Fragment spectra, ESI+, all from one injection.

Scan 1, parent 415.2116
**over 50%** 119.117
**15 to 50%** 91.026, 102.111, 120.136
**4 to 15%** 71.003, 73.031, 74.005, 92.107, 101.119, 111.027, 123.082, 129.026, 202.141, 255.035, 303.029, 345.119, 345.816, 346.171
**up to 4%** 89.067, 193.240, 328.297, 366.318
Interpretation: Best ion formula, uncertain: C24H31O6+. This scan alone may not settle the call. Some main peaks are unassigned, so the spectrum may be mixed. Eluted at 2867 s.

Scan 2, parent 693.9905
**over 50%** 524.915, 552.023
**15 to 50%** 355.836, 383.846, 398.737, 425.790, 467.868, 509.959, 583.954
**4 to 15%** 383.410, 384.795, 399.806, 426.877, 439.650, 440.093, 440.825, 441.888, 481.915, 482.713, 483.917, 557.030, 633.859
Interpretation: Reads as inorganic or metal-containing ion. Eluted at 2866 s.

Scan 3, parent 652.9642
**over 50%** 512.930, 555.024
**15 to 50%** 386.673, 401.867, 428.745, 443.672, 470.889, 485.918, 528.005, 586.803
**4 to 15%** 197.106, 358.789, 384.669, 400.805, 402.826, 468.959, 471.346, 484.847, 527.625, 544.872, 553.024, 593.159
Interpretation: Reads as inorganic or metal-containing ion. Eluted at 2866 s.

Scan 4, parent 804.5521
**over 50%** 621.552
**15 to 50%** 183.998 [CH8NNaO6P+], 745.496
**4 to 15%** 86.060 [C4H8NO+], 87.900, 109.058, 146.822, 147.162, 185.018, 313.255, 489.207, 495.144, 551.325, 599.518 [C43H67O+], 607.419, 621.951, 622.291, 769.518
**up to 4%** 202.097, 608.074, 744.081
Interpretation: Best ion formula, uncertain: C44H80NNaO8P+. This scan alone may not settle the call. Eluted at 2867 s.

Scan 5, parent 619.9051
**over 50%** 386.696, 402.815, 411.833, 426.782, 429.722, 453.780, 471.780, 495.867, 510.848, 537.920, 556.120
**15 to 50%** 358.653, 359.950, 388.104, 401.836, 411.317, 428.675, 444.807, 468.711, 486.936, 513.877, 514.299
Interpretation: Reads as inorganic or metal-containing ion. Eluted at 2865 s.

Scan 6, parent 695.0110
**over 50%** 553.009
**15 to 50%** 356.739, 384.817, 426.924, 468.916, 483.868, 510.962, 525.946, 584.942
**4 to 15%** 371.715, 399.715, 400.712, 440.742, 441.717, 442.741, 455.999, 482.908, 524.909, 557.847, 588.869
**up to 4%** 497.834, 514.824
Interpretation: Reads as inorganic or metal-containing ion. Eluted at 2866 s.

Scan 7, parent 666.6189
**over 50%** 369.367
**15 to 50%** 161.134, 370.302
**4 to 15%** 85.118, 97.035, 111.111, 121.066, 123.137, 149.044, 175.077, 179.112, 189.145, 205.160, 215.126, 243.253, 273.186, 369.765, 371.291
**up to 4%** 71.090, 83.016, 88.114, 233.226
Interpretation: Ion formula C45H80NO2+; adduct and structure open. This scan alone may not settle the call. Some main peaks are unassigned, so the spectrum may be mixed. Eluted at 2866 s.

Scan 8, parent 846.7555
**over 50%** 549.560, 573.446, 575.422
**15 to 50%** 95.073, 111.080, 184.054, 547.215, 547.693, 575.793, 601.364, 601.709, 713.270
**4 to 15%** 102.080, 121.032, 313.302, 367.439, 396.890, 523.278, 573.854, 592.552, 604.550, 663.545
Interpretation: Best ion formula, uncertain: C53H100NO6+. Some main peaks are unassigned, so the spectrum may be mixed. Eluted at 2866 s.

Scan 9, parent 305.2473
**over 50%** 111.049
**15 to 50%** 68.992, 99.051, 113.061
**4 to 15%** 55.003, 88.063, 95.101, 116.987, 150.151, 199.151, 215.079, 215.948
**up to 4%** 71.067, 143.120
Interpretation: Best ion formula, uncertain: C20H33O2+. Some main peaks are unassigned, so the spectrum may be mixed. Eluted at 2866 s.

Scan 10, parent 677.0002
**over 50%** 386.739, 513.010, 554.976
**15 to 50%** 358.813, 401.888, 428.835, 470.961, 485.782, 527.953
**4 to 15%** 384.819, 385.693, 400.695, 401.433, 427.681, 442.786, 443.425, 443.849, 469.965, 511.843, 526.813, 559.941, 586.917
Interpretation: Reads as inorganic or metal-containing ion. Eluted at 2866 s.

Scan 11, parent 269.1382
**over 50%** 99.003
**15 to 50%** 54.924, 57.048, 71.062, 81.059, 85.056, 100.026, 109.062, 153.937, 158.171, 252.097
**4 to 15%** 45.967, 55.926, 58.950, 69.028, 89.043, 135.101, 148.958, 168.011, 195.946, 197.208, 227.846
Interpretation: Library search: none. Formula: undetermined. Eluted at 2866 s.

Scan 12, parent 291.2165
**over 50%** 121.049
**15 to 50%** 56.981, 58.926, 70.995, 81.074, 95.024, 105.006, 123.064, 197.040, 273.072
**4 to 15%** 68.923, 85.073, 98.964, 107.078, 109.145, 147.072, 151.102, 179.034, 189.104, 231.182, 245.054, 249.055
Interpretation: Best ion formula, uncertain: C15H31O5+. Eluted at 2866 s.

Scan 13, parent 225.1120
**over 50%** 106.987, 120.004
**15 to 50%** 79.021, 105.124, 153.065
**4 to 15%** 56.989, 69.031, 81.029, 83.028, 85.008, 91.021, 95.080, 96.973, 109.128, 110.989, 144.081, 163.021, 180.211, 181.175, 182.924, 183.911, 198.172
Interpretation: Ion formula C12H17O4+; adduct and structure open. This scan alone may not settle the call. Some main peaks are unassigned, so the spectrum may be mixed. Eluted at 2865 s.

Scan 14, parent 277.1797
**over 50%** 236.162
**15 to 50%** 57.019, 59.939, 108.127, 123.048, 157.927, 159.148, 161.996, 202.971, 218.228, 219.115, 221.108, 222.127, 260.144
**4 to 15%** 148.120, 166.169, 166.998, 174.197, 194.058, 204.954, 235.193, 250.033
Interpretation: Best ion formula, uncertain: C17H25O3+. Another ion of the same compound would help confirm this. Some main peaks are unassigned, so the spectrum may be mixed. Eluted at 2866 s.

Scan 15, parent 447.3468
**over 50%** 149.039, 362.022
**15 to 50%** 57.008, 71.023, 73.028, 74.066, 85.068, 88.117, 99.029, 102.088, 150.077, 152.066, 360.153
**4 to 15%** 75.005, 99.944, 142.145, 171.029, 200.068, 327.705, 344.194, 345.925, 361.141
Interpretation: Best ion formula, uncertain: C28H47O4+. Some main peaks are unassigned, so the spectrum may be mixed. Eluted at 2866 s.

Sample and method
Organism: Homo sapiens
MS platform: Orbitrap Eclipse
Material: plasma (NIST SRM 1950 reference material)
Method: MS/MS in quadrupole linear ion trap
Title: Maximizing MS/MS Acquisition for Lipidomics Using Capillary Separation and Orbitrap Tribrid Mass Spectrometer
Tags: lipidomics, nanoLC, tribrid instrument
MassIVE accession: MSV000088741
